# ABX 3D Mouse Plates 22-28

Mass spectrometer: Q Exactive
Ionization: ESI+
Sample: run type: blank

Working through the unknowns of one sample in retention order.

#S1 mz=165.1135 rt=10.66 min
59.0608:468 [C2H7N2+ (loss of C6H6N2)]
83.0606:4709 [C4H7N2+ (loss of C4H6N2)]
84.9456:385
102.9563:362
102.9817:291
107.0602:1727 [C6H7N2+ (loss of C2H6N2)]
115.9641:10000
116.9720:2161
123.0916:417 [C7H11N2+ (loss of CH2N2)]
124.0870:6143 [C6H10N3+ (loss of C2H3N)]
125.0726:356
125.0821:2365 [C5H9N4+ (loss of C3H4)]
133.9747:1920
148.0871:7446 [C8H10N3+ (loss of NH3)]
165.1138:8198 [C8H13N4+ precursor]
What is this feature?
Tentative composition C8H13N4+. Confidence 0.88.

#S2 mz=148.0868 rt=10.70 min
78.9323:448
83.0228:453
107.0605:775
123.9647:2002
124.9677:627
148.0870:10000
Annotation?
The ion is C8H10N3+. This scan alone may not settle the call.

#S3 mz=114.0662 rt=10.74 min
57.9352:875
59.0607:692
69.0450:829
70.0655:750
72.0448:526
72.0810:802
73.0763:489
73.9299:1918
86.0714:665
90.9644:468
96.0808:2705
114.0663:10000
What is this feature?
C4H8N3O+; most likely C4H7N3O as [M+H]+. No structure assigned.

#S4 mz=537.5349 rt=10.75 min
74.8896:342
96.8663:412
281.2959:3708 [C18H37N2+]
282.2785:10000 [C18H36NO+]
299.3063:1586 [C18H39N2O+]
What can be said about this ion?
[M+H]+ of C34H68N2O2; probably N-[2-(hexadecanoylamino)ethyl]hexadecanamide, CCCCCCCCCCCCCCCC(=O)NCCNC(=O)CCCCCCCCCCCCCCC or a near isomer. Confidence 0.73.
Ranked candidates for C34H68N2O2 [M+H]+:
  N-[2-(hexadecanoylamino)ethyl]hexadecanamide, CCCCCCCCCCCCCCCC(=O)NCCNC(=O)CCCCCCCCCCCCCCC 73%
  2-hexyl-N-[2-(2-hexyldecanoylamino)ethyl]decanamide, CCCCCCCCC(CCCCCC)C(=O)NCCNC(=O)C(CCCCCC)CCCCCCCC 4%
  not listed 23%

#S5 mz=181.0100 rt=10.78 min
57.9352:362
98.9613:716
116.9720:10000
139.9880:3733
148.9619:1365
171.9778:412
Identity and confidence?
Reads as inorganic or metal-containing ion. Confidence 0.80.

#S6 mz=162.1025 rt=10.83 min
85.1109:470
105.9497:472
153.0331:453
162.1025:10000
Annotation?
The ion is C9H12N3+. This scan alone may not settle the call.

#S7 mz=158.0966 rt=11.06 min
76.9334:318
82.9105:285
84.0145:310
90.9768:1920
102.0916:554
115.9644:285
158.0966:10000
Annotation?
Reads as inorganic or metal-containing ion. This scan alone may not settle the call. Confidence 0.77.

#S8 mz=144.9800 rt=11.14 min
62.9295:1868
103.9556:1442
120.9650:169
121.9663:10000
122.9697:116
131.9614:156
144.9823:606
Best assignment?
Reads as inorganic or metal-containing ion. This scan alone may not settle the call. Confidence 0.74.
